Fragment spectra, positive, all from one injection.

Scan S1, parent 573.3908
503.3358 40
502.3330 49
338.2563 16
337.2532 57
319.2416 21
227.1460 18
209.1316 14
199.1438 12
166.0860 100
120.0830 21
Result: [M+NH4]+ of C33H49NO6; best candidate, uncertain: Phe-CA, CC(CCC(=O)NC(Cc1ccccc1)C(=O)O)C1CCC2C3C(O)CC4CC(O)CCC4(C)C3CC(O)C12C. Likely class: Steroids and steroid derivatives. Elutes at 5.7 min.
Candidates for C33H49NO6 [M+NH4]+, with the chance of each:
  53% Phe-CA, CC(CCC(=O)NC(Cc1ccccc1)C(=O)O)C1CCC2C3C(O)CC4CC(O)CCC4(C)C3CC(O)C12C
  47% other
Peaks:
  503.3358 C30H47O6+ loss of C3H6N2
  502.3330 C33H44NO3+ loss of H9NO3
  337.2532 C24H33O+
  209.1316 C16H17+
  199.1438 C10H19N2O2+
  166.0860 C9H12NO2+

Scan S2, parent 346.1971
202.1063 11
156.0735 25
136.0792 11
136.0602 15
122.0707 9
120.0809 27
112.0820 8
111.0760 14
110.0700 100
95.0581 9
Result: Likely formula C15H27N3O6 ([M+H]+, ion C15H28N3O6+). A better scan would help confirm this. Elutes at 3.0 min.
Peaks:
  202.1063 C9H16NO4+
  136.0602 C4H10NO4+
  122.0707 C6H8N3+
  120.0809 C8H10N+
  110.0700 C5H8N3+

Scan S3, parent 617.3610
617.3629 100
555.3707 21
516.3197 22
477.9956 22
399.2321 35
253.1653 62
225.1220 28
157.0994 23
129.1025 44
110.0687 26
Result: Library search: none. No confident formula. Elutes at 3.1 min.

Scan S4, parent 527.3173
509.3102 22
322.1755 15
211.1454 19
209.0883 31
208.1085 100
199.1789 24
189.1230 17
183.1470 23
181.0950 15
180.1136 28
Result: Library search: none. No confident formula. Elutes at 3.2 min.

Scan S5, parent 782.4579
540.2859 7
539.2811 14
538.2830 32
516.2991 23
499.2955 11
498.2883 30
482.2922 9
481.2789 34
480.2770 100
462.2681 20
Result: Best ion formula, uncertain: C41H68NO11S+. A better scan would help confirm this. Elutes at 4.3 min.
Candidates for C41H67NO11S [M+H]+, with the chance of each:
  9% CC(CCC(=O)NCCS(=O)(=O)O)C1CCC2C3C(OC4OC5OC6(C)CCC7C(C)CCC(C4C)C57OO6)CC4CC(O)CCC4(C)C3CC(O)C12C
  9% CC(CCC(=O)NCCS(=O)(=O)O)C1CCC2C3C(O)CC4CC(OC5OC6OC7(C)CCC8C(C)CCC(C5C)C68OO7)CCC4(C)C3CC(O)C12C
  7% CC(CCC(=O)NCCS(=O)(=O)O)C1CCC2C3C(O)C(O)C4CC(OC5OC6OC7(C)CCC8C(C)CCC(C5C)C68OO7)CCC4(C)C3CCC12C
  75% other
Peaks:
  539.2811 C28H43O10+
  538.2830 C28H44NO7S+

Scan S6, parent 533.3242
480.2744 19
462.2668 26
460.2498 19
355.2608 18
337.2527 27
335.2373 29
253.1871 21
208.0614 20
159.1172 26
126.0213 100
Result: [M+NH4]+ of C26H45NO7S; a weak lead is Taurocholic acid, CC(CCC(=O)NCCS(=O)(=O)O)C1CCC2C3C(O)CC4CC(O)CCC4(C)C3CC(O)C12C or something close to it. Likely class: Steroids and steroid derivatives. Elutes at 4.4 min.
Peaks:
  480.2744 C26H42NO5S+ loss of 2 H2O + NH3
  462.2668 C26H40NO4S+ loss of H9NO3
  159.1172 C12H15+
  126.0213 C2H8NO3S+

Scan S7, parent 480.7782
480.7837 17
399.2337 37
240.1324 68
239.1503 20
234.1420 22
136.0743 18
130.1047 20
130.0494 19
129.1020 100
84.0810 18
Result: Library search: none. No confident formula. By mass alone: 84.0810 C5H10N+. Often a marker: 84.0810 (lysine or pipecolate immonium); isomers are possible. Elutes at 2.8 min.

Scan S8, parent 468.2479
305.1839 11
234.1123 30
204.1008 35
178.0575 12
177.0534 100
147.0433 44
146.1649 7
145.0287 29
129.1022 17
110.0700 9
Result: [M+H]+ of C26H33N3O5; a weak lead is COc1cc(C=CC(=O)NCCCCNCCCNC(=O)C=Cc2ccc(O)cc2)ccc1O or something close to it. Elutes at 3.7 min.
Candidates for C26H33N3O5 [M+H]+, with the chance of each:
  6% COc1cc(C=CC(=O)NCCCCNCCCNC(=O)C=Cc2ccc(O)cc2)ccc1O
  5% COc1cc(C=CC(=O)NCCCNCCCCNC(=O)C=Cc2ccc(O)cc2)ccc1O
  4% COc1cc(C=CC(=O)N(CCCCN)CCCNC(=O)C=Cc2ccc(O)cc2)ccc1O
  4% COc1cc(C=CC(=O)N(CCCN)CCCCNC(=O)C=Cc2ccc(O)cc2)ccc1O
  3% COc1cc(C=CC(=O)NCCCN(CCCCN)C(=O)C=Cc2ccc(O)cc2)ccc1O
  78% other
Peaks:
  305.1839 C17H25N2O3+
  234.1123 C13H16NO3+
  204.1008 C12H14NO2+
  177.0534 C10H9O3+
  147.0433 C9H7O2+
  146.1649 C7H20N3+
  145.0287 C9H5O2+
  129.1022 C6H13N2O+
  110.0700 C5H8N3+

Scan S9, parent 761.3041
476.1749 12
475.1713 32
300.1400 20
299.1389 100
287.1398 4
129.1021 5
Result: [M+H]+ of C39H44N4O12; a weak lead is Bilirubin glucuronide, C=CC1=C(C)C(=Cc2[nH]c(Cc3[nH]c(C=C4NC(=O)C(C)=C4C=C)c(C)c3CCC(=O)O)c(CCC(=O)OC3OC(C(=O)O)C(O)C(O)C3O)c2C)NC1=O or something close to it. Likely class: Tetrapyrroles and derivatives. Elutes at 5.7 min.
Candidates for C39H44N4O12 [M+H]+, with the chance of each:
  23% Bilirubin glucuronide, C=CC1=C(C)C(=Cc2[nH]c(Cc3[nH]c(C=C4NC(=O)C(C)=C4C=C)c(C)c3CCC(=O)O)c(CCC(=O)OC3OC(C(=O)O)C(O)C(O)C3O)c2C)NC1=O
  21% mono(glucosyluronic acid)bilirubin, C=CC1=C(C)C(=Cc2[nH]c(Cc3[nH]c(C=C4NC(=O)C(C)=C4C=C)c(C)c3CCC(=O)OC3OC(C(=O)O)C(O)C(O)C3O)c(CCC(=O)O)c2C)NC1=O
  3% C=CC1=C(C)C(=Cc2[nH]c(Cc3[nH]c(C=C4NC(=O)C(C)=C4C=C)c(C)c3CCC(=O)O)c(CCC(=O)OC3C(O)C(O)OC(C(=O)O)C3O)c2C)NC1=O
  3% C=CC1=C(C)C(=Cc2[nH]c(Cc3[nH]c(C=C4NC(=O)C(C)=C4C=C)c(C)c3CCC(=O)O)c(CCC(=O)OC3C(O)OC(C(=O)O)C(O)C3O)c2C)NC1=O
  50% other
Peaks:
  299.1389 C17H19N2O3+
  129.1021 C6H13N2O+

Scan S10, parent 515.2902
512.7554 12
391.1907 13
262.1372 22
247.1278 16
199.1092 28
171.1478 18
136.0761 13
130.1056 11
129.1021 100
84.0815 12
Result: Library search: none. No confident formula. By mass alone: 84.0815 C5H10N+. Elutes at 3.1 min.

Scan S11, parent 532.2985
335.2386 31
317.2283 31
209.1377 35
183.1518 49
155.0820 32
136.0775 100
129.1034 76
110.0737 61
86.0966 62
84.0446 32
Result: Best ion formula, uncertain: C26H46NO8S+. A better scan would help confirm this. Elutes at 3.9 min.
Candidates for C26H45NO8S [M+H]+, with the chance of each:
  12% CC(CCC(=O)NCCS(=O)(=O)O)C1CCC2C3C(O)CC4C(O)C(O)CCC4(C)C3CC(O)C12C
  4% CCC12CCC(O)CC1C(O)C(O)C1C3CCC(C(C)CCC(=O)NCCS(=O)(=O)O)C3C(O)CC12
  84% other
Peaks:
  136.0775 C5H14NOS+
  86.0966 C5H12N+
  84.0446 C4H6NO+

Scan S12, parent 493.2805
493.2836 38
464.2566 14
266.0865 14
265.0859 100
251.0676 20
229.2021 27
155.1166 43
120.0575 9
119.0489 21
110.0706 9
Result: [M+H]+ of C28H36N4O4; a weak lead is O=C1CC2NCCCNCCCCN(CCCN1)C(=O)C1c3c(cccc32)OC1c1ccc(O)cc1 or something close to it. Elutes at 3.4 min.
Candidates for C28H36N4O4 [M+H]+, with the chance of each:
  27% O=C1C2c3cc(ccc3OC2c2ccc(O)cc2)C2CC(O)=NCCCN1CCCCNCCCN2
  15% O=C1CC2NCCCNCCCCN(CCCN1)C(=O)C=Cc1ccc(O)c(c1)Oc1ccc2cc1
  14% O=C1CC2NCCCNCCCCN(CCCN1)C(=O)C1c3c(cccc32)OC1c1ccc(O)cc1
  44% other
Peaks:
  493.2836 precursor
  464.2566 C27H34N3O4+ loss of CH3N
  265.0859 C17H13O3+
  251.0676 C16H11O3+
  229.2021 C11H25N4O+
  155.1166 C8H15N2O+
  119.0489 C8H7O+
  110.0706 C5H8N3+

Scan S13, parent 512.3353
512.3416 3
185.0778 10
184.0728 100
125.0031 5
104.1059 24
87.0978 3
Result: Tentatively the lipid LPC 16:0;O (C24H50NO8P, [M+H]+). Elutes at 5.5 min.
Peaks:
  184.0728 C5H15NO4P+
  104.1059 C5H14NO+

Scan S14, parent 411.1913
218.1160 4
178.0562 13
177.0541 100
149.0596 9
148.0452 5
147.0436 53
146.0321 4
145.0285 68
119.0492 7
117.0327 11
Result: [M+H]+ of C23H26N2O5, probably COc1cc(C=CC(=O)NCCCCNC(=O)C=Cc2ccc(O)cc2)ccc1O. Likely class: Cinnamic acids and derivatives. Elutes at 4.3 min.
Candidates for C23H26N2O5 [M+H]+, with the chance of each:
  72% COc1cc(C=CC(=O)NCCCCNC(=O)C=Cc2ccc(O)cc2)ccc1O
  4% Coumaroyl feruloylputrescine, COc1cc(C=CC(=O)N(CCCCN)C(=O)C=Cc2ccc(O)cc2)ccc1O
  24% other
Peaks:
  218.1160 C13H16NO2+ (piece *CCCCNC(=O)C=Cc1ccc(O)cc1)
  177.0541 C10H9O3+ feruloyl acylium
  149.0596 C9H9O2+
  147.0436 C9H7O2+ coumaroyl acylium
  145.0285 C9H5O2+
  119.0492 C8H7O+ (piece *C=Cc1ccc(O)cc1)
  117.0327 C8H5O+

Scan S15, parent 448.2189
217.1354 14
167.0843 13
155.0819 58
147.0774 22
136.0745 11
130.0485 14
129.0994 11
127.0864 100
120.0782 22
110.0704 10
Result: Best ion formula, uncertain: C21H30N5O6+. This spectrum alone may not be enough to confirm it. Elutes at 2.9 min.
Peaks:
  217.1354 C13H17N2O+
  167.0843 C13H11+
  155.0819 C7H11N2O2+
  147.0774 C5H11N2O3+
  136.0745 C8H10NO+
  127.0864 C6H11N2O+
  110.0704 C5H8N3+

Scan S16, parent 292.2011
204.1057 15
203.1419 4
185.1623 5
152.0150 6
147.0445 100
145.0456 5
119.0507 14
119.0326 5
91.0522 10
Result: Best ion formula, uncertain: C16H26N3O2+. May be an in-source fragment. Elutes at 3.7 min.
Peaks:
  203.1419 C14H19O+ loss of C2H7N3O
  147.0445 C9H7O2+
  119.0507 C8H7O+

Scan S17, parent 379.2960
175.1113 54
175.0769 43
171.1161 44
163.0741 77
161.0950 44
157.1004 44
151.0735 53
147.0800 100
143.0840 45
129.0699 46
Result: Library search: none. Ranked ion formulas (unconfirmed): C22H39N2O3+ (100% of fragment height). If right, neutral C22H38N2O3, [M+H]+. Under C22H39N2O3+: peaks explained: 175.1113 C12H15O+, 175.0769 C11H11O2+, 171.1161 C13H15+, 163.0741 C10H11O2+, 161.0950 C11H13O+, 157.1004 C12H13+, 151.0735 C9H11O2+, 147.0800 C10H11O+, 143.0840 C11H11+, 129.0699 C10H9+. Elutes at 5.1 min.

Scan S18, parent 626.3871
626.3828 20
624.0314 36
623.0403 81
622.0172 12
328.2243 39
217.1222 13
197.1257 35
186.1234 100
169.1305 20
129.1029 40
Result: Likely formula C29H51N7O8 ([M+H]+, ion C29H52N7O8+). Elutes at 3.3 min.
Peaks:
  626.3828 precursor
  217.1222 C14H17O2+
  197.1257 C5H17N4O4+
  186.1234 C8H16N3O2+
  129.1029 C6H13N2O+

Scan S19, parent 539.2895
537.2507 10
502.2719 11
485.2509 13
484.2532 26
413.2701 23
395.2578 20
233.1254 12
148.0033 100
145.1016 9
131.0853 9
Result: Best ion formula, uncertain: C26H45NNaO7S+. What was isolated is the M+1 isotope of that ion. Elutes at 4.7 min.

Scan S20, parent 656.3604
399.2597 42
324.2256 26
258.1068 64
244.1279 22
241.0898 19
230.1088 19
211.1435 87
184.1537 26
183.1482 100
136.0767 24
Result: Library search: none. No confident formula. Elutes at 3.2 min.

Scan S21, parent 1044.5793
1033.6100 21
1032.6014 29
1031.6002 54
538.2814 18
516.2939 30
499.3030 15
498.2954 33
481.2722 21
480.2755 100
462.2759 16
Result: Likely formula C26H43NO7S ([2M+NH4]+, ion C52H90N3O14S2+). Likely class: Steroids and steroid derivatives. Another ion of the same compound would help confirm this. Elutes at 4.3 min.

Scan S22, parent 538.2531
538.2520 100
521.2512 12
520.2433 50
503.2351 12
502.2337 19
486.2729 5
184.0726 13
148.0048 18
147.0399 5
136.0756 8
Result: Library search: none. No confident formula. Precursor loses H2O to 520.2433, 2 H2O to 502.2337. Elutes at 5.1 min.

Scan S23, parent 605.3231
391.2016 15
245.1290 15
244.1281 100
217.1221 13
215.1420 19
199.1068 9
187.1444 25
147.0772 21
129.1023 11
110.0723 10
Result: Best ion formula, uncertain: C29H45N6O8+. A better scan would help confirm this. Elutes at 3.5 min.
Peaks:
  391.2016 C19H27N4O5+
  244.1281 C10H18N3O4+
  217.1221 C14H17O2+
  215.1420 C15H19O+
  199.1068 C9H15N2O3+
  187.1444 C9H19N2O2+
  147.0772 C5H11N2O3+
  129.1023 C6H13N2O+

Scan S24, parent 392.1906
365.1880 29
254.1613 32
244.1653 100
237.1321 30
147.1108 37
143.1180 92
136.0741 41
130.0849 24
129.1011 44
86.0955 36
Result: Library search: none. No confident formula. By mass alone: 86.0955 C5H12N+. Often a marker: 86.0955 (leucine or isoleucine immonium); isomers are possible. Elutes at 3.1 min.

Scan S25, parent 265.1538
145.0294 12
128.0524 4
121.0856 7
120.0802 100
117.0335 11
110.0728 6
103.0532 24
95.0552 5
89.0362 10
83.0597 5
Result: [M+H]+ of C14H20N2O3; a weak lead is Phenylalanylvaline, CC(C)C(NC(=O)C(N)Cc1ccccc1)C(=O)O or something close to it. Likely class: Carboxylic acids and derivatives. Elutes at 2.9 min.
Candidates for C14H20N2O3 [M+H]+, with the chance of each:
  63% Phenylalanylvaline, CC(C)C(NC(=O)C(N)Cc1ccccc1)C(=O)O
  37% other
Peaks:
  145.0294 C9H5O2+
  120.0802 C8H10N+
  117.0335 C8H5O+
  103.0532 C8H7+
  89.0362 C2H5N2O2+
  83.0597 C4H7N2+

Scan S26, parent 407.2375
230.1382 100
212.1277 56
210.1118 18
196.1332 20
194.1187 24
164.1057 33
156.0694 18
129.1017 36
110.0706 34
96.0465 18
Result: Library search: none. No confident formula. Elutes at 3.0 min.

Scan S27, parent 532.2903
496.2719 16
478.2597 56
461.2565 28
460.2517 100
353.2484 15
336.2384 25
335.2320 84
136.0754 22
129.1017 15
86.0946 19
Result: Best ion formula, uncertain: C26H46NO8S+. Likely class: Steroids and steroid derivatives. Elutes at 3.9 min.
Peaks:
  496.2719 C26H42NO6S+ loss of 2 H2O
  478.2597 C26H40NO5S+ loss of 3 H2O
  460.2517 C26H38NO4S+ loss of H8O4
  136.0754 C8H10NO+
  86.0946 C5H12N+

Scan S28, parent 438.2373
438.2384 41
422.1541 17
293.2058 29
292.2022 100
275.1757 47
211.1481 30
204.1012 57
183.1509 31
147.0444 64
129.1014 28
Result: [M+H]+ of C25H31N3O4, probably Dicoumaroyl Spermidine, O=C(C=Cc1ccc(O)cc1)NCCCCNCCCNC(=O)C=Cc1ccc(O)cc1. Elutes at 3.6 min.
Candidates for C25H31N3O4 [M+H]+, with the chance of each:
  81% Dicoumaroyl Spermidine, O=C(C=Cc1ccc(O)cc1)NCCCCNCCCNC(=O)C=Cc1ccc(O)cc1
  19% other
Peaks:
  438.2384 precursor
  292.2022 C16H26N3O2+
  275.1757 C16H23N2O2+
  211.1481 C16H19+
  204.1012 C12H14NO2+ (piece *CCCNC(=O)C=Cc1ccc(O)cc1)
  183.1509 C10H19N2O+
  147.0444 C9H7O2+ coumaroyl acylium
  129.1014 C6H13N2O+

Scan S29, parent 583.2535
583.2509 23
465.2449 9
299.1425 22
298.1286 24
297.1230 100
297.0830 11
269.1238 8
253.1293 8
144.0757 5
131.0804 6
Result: Best ion formula, uncertain: C33H35N4O6+. Elutes at 5.4 min.
Peaks:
  583.2509 precursor
  299.1425 C22H19O+
  297.1230 C17H17N2O3+
  297.0830 C11H13N4O6+
  269.1238 C11H17N4O4+
  253.1293 C11H17N4O3+
  144.0757 C5H10N3O2+
  131.0804 C5H11N2O2+

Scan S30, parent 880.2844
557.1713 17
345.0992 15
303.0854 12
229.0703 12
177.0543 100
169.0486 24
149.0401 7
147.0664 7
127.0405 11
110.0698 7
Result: Likely COc1cc(C=CC(=O)OCC2OC(COC(C)=O)(OC3OC(COC(C)=O)C(OC(C)=O)C(O)C3OC(C)=O)C(OC(=O)C=Cc3ccc(O)c(OC)c3)C2O)ccc1O or a close isomer (C40H46O21, [M+NH4]+). A better scan would help confirm this. Elutes at 5.3 min.
Candidates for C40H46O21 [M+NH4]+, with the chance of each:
  34% COc1cc(C=CC(=O)OCC2OC(COC(C)=O)(OC3OC(COC(C)=O)C(OC(C)=O)C(O)C3OC(C)=O)C(OC(=O)C=Cc3ccc(O)c(OC)c3)C2O)ccc1O
  18% COc1cc(C=CC(=O)OCC2OC(COC(C)=O)(OC3OC(COC(C)=O)C(O)C(OC(C)=O)C3OC(C)=O)C(OC(=O)C=Cc3ccc(O)c(OC)c3)C2O)ccc1O
  14% COc1cc(C=CC(=O)OCC2OC(COC(C)=O)(OC3OC(COC(C)=O)C(OC(C)=O)C(OC(C)=O)C3O)C(OC(=O)C=Cc3ccc(O)c(OC)c3)C2O)ccc1O
  34% other
Peaks:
  303.0854 C16H15O6+
  229.0703 C10H13O6+
  177.0543 C10H9O3+
  169.0486 C8H9O4+
  147.0664 C6H11O4+
  127.0405 C6H7O3+

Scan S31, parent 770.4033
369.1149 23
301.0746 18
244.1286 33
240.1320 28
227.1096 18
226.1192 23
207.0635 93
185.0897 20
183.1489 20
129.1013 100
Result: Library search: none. No confident formula. Elutes at 3.7 min.

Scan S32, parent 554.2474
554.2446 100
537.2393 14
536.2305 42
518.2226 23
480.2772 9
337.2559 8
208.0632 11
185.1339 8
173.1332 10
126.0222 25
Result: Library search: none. No confident formula. Precursor loses H2O to 536.2305, 2 H2O to 518.2226. Elutes at 4.3 min.

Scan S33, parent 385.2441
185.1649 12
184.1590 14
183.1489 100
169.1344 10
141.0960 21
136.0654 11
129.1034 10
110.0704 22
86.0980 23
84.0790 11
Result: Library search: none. No confident formula. By mass alone: 86.0980 C5H12N+, 84.0790 C5H10N+. Often a marker: 86.0980 (leucine or isoleucine immonium); isomers are possible. Elutes at 2.8 min.

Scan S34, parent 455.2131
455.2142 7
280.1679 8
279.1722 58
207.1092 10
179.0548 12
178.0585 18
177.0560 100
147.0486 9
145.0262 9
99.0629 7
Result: Best ion formula, uncertain: C25H31N2O6+. A better scan would help confirm this. Elutes at 4.5 min.
Candidates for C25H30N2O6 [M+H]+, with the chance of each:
  7% COc1cc(C=CC(=O)CC(=O)C=Cc2ccc(OCCN)c(OC)c2)ccc1OCCN
  3% COc1cc(C=CC(=O)N(C)CCCN(C)C(=O)C=Cc2ccc(O)c(OC)c2)ccc1O
  90% other
Peaks:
  455.2142 precursor
  280.1679 C19H22NO+
  179.0548 C6H11O6+
  177.0560 C10H9O3+

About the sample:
Source: Mus musculus
Mass spectrometer: maXis
Preparation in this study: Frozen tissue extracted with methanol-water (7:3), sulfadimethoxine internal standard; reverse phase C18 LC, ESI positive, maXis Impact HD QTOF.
Sample metadata: material: stomach; extract: methanol-water (7:3); background: antibiotic treated (ampicillin, vancomycin, neomycin, metronidazole); method: C18 reverse phase, ESI positive, maXis Impact HD; treatment: gavage of phenylalanocholic, leucocholic and tyrosocholic acid mix; health: healthy
Data set: Antibiotic Mice All Tissue
MassIVE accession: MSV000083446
